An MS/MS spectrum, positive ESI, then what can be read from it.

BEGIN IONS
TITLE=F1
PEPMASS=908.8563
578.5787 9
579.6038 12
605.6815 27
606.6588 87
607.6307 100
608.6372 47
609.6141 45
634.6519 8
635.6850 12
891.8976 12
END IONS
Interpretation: Ion formula C57H112NO6+; adduct and structure open. What was isolated is the M+2 isotope of that ion. Eluted at 29.5 min.

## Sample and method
Organism: Homo sapiens
Instrument: LTQ Velos ETD
Study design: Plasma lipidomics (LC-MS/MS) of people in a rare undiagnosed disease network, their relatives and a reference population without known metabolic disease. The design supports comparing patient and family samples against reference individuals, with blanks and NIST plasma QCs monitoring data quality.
Method: LC-MS/MS lipidomics positive mode
Clinical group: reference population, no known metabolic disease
Material: blood plasma
Dataset: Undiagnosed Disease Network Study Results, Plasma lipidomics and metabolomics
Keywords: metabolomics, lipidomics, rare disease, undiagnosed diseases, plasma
